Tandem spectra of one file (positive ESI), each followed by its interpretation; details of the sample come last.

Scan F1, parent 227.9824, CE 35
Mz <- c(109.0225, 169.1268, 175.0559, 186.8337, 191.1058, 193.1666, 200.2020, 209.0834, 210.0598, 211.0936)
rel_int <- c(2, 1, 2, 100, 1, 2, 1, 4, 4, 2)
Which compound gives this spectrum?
Likely inorganic or metal-containing ion. A better scan would help confirm this. RT = 471 s

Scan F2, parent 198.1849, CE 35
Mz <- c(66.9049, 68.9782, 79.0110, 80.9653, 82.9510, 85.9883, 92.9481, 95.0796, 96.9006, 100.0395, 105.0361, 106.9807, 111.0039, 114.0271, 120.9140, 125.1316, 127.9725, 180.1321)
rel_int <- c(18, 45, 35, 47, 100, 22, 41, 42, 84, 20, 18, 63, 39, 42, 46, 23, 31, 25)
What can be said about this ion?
Ion formula probably C12H24NO+. A better scan would help confirm this. Some main peaks are unassigned, so the spectrum may be mixed. RT = 471 s

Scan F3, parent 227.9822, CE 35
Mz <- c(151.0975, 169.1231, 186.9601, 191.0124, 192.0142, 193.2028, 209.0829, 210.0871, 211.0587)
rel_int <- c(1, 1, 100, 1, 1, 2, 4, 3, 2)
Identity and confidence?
Likely inorganic or metal-containing ion. A better scan would help confirm this. RT = 473 s

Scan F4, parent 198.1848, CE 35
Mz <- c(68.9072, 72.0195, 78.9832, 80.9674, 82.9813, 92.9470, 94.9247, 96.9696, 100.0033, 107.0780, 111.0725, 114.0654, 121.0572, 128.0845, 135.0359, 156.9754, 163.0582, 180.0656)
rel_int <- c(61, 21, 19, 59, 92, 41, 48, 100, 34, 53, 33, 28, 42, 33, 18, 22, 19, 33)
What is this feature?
Ion formula probably C12H24NO+. A better scan would help confirm this. Some main peaks are unassigned, so the spectrum may be mixed. RT = 473 s

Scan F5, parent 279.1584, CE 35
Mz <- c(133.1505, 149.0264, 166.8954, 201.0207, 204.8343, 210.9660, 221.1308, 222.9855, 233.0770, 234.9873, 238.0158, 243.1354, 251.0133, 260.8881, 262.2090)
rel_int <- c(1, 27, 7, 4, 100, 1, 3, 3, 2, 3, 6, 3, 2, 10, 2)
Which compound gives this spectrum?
Ion formula probably C16H23O4+. Possibly formed in the source. Some main peaks are unassigned, so the spectrum may be mixed. RT = 478 s

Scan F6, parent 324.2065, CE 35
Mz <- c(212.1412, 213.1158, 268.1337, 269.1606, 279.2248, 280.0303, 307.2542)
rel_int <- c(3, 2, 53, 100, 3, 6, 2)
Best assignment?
Ion formula probably C20H26N3O+. Some main peaks are unassigned, so the spectrum may be mixed. RT = 481 s

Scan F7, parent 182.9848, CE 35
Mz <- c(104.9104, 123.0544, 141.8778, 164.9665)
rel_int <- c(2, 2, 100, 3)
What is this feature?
Likely inorganic or metal-containing ion. RT = 484 s

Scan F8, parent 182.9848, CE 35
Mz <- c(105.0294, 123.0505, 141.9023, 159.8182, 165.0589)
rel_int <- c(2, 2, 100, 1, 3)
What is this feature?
Probably not a sample metabolite as such: iron adduct ion, FeC5H7N2O2+. A better scan would help confirm this. The spectrum may be mixed. RT = 485 s

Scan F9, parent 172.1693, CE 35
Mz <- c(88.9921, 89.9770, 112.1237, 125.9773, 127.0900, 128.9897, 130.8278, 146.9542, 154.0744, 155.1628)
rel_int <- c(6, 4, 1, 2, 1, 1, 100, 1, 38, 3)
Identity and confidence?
Ion formula probably C10H22NO+. A better scan would help confirm this. Some main peaks are unassigned, so the spectrum may be mixed. RT = 490 s

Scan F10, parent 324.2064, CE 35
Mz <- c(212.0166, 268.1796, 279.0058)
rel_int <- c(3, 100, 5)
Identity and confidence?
Ion formula probably C20H26N3O+. RT = 492 s

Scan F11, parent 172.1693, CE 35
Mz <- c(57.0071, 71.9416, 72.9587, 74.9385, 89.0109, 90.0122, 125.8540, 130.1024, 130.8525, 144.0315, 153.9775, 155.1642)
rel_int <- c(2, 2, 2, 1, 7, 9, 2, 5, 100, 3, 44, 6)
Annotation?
Ion formula probably C10H22NO+. A better scan would help confirm this. Some main peaks are unassigned, so the spectrum may be mixed. The spectrum may be mixed. RT = 495 s

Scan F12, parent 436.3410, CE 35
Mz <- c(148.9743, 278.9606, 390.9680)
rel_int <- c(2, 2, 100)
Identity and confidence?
Ion formula probably C26H46NO4+. A better scan would help confirm this. Some main peaks are unassigned, so the spectrum may be mixed. RT = 497 s

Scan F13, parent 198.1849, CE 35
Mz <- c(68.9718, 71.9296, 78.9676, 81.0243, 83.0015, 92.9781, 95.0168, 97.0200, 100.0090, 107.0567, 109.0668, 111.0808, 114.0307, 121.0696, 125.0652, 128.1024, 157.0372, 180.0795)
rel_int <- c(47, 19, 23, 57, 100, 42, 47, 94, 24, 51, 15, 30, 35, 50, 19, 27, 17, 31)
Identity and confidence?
Ion formula probably C12H24NO+. Some main peaks are unassigned, so the spectrum may be mixed. RT = 498 s

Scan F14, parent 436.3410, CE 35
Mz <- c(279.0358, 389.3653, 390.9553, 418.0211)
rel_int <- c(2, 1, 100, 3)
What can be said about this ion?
Ion formula probably C26H46NO4+. A better scan would help confirm this. Some main peaks are unassigned, so the spectrum may be mixed. RT = 499 s

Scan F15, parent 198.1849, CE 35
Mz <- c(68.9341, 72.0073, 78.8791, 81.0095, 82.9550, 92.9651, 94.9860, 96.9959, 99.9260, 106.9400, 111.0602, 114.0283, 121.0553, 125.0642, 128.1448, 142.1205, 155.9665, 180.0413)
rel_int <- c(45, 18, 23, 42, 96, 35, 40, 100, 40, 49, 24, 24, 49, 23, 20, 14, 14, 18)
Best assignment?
Ion formula probably C12H24NO+. A better scan would help confirm this. Some main peaks are unassigned, so the spectrum may be mixed. RT = 502 s

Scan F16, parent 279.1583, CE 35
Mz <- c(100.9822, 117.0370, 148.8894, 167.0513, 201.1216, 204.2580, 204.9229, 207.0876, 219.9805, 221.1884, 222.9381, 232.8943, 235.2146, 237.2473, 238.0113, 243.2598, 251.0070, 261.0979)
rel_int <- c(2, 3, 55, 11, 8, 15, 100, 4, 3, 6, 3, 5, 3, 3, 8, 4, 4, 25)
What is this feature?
Ion formula probably C16H23O4+. A better scan would help confirm this. Some main peaks are unassigned, so the spectrum may be mixed. RT = 502 s

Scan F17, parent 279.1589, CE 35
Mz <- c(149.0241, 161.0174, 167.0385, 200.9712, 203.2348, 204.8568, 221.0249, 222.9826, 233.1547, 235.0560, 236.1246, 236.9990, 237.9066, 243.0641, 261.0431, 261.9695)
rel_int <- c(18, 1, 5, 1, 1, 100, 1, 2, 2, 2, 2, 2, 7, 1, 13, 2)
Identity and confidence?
Ion formula probably C16H23O4+. Some main peaks are unassigned, so the spectrum may be mixed. RT = 504 s

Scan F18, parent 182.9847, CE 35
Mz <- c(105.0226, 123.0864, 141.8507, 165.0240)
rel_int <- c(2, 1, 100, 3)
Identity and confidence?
Likely inorganic or metal-containing ion. RT = 507 s

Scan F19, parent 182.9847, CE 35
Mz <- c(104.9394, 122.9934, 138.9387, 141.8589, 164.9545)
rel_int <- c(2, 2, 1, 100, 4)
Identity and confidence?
Likely inorganic or metal-containing ion. RT = 509 s

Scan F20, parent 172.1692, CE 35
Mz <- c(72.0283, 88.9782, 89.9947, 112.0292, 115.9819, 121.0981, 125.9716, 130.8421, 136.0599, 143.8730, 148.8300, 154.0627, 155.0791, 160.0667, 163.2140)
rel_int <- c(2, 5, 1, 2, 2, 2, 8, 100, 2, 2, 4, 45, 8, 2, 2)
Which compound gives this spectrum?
Ion formula probably C10H22NO+. Some main peaks are unassigned, so the spectrum may be mixed. RT = 516 s

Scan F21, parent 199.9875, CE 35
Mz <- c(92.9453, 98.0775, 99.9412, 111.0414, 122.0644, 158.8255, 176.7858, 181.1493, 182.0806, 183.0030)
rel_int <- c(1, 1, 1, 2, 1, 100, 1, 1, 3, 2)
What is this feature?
Likely inorganic or metal-containing ion. A better scan would help confirm this. The spectrum may be mixed. RT = 516 s

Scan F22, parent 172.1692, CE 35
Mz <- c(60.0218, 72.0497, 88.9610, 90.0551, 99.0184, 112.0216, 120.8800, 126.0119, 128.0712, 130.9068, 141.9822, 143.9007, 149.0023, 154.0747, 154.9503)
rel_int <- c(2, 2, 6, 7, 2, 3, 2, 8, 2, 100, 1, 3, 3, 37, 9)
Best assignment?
Ion formula probably C10H22NO+. Some main peaks are unassigned, so the spectrum may be mixed. RT = 518 s

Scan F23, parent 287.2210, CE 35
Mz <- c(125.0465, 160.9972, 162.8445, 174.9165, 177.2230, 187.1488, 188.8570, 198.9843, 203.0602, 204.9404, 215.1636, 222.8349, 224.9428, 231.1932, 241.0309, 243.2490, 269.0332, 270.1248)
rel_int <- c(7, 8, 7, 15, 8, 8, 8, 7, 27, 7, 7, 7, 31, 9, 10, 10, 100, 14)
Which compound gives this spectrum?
Ion formula probably C16H31O4+. Some main peaks are unassigned, so the spectrum may be mixed. RT = 521 s

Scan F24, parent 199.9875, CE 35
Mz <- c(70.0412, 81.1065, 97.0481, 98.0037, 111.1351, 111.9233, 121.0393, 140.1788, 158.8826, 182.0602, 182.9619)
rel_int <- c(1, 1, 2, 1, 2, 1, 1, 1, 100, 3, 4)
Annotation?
Likely inorganic or metal-containing ion. A better scan would help confirm this. The spectrum may be mixed. RT = 521 s

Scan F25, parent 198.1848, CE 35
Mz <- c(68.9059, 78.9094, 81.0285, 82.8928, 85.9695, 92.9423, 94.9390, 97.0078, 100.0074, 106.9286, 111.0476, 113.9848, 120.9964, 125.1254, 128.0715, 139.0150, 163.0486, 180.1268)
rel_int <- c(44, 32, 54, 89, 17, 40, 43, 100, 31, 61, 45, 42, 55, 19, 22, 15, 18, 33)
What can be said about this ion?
Ion formula probably C12H24NO+. Some main peaks are unassigned, so the spectrum may be mixed. The spectrum may be mixed. RT = 524 s

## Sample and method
Listed for the study as a whole: Petroselinum crispum, blank sample
Instrument: LTQ-FT (Thermo Fisher Scientific)
Run details: treatment: greenhouse grown, 34S labeled; cultivar: Paramount; tissue: shoot; organism: Petroselinum crispum
Title: LC-MS analysis of parsley
Repository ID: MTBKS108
